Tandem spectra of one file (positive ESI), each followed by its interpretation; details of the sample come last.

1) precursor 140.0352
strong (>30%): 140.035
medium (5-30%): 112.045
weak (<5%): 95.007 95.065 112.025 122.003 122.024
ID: Ion formula probably C6H6NO3+. Possibly formed in the source. Eluted at 0.4 min.

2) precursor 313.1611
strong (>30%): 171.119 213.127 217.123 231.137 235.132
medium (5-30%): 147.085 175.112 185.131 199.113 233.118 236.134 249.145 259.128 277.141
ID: Losses from the precursor: 2 H2O to 277.141, 3 H2O to 259.128, CH2O2 + H2O to 249.145. Formula: undetermined. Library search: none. Eluted at 3.1 min.

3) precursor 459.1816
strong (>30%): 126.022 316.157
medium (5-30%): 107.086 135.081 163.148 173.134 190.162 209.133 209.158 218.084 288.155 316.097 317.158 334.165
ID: Likely formula C17H34N2O8S2 ([M+H]+, ion C17H35N2O8S2+). A better scan would help confirm this. Estimated probability 0.87. Eluted at 3.2 min.
Annotated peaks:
107.086: C8H11+
126.022: C2H8NO3S+
135.081: C9H11O+
163.148: C12H19+
173.134: C10H21S+
190.162: C10H24NS+
218.084: C9H16NO3S+
316.157: C15H26NO4S+
334.165: C15H28NO5S+
Structure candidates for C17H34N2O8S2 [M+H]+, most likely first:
O=C(CCCCCCCCCCCC(=O)NCCS(=O)(=O)O)NCCS(=O)(=O)O (in silico) 16%
none of these 84%

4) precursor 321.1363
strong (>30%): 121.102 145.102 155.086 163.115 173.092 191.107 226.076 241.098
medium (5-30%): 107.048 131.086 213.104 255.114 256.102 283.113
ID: Fragments with one fitting formula: 155.086 C12H11+, 131.086 C10H11+, 121.102 C9H13+. Formula: undetermined. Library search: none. Eluted at 3.3 min.

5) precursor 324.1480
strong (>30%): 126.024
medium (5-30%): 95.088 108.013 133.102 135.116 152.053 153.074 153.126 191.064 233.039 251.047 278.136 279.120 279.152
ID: Ion formula probably C13H26NO6S+. Some main peaks are unassigned, so the spectrum may be mixed. Eluted at 3.4 min.

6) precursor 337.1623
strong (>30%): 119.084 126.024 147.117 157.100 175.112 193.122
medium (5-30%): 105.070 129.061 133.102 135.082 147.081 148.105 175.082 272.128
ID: Losses from the precursor: C6H12O6 to 157.100. Fragments with one fitting formula: 147.117 C11H15+, 133.102 C10H13+, 105.070 C8H9+. Formula: undetermined. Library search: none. Eluted at 3.5 min.

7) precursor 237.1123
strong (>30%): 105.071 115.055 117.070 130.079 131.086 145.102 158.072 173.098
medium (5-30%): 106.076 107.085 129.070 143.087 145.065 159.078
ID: Likely formula C13H16O4 ([M+H]+, ion C13H17O4+). Estimated probability 0.72. Eluted at 3.5 min.
Annotated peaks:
105.071: C8H9+
107.085: C8H11+
115.055: C9H7+
117.070: C9H9+
129.070: C10H9+
131.086: C10H11+
143.087: C11H11+ loss of C2H6O4
145.065: C10H9O+ loss of C3H8O3
145.102: C11H13+ loss of C2H4O4

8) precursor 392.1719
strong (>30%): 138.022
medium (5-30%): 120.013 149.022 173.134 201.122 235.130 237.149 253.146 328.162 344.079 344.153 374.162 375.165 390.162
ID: Losses from the precursor: H2O to 374.162. Formula: undetermined. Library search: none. Eluted at 3.6 min.

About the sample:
Source given for the study: animalia
Acquired on: maXis
Preparation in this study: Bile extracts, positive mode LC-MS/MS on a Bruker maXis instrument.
Method: positive mode LC-MS/MS, maXis
Material: bile
Project: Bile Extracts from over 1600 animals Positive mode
Keywords: Bile Acids, Animals, Bile Salts
MassIVE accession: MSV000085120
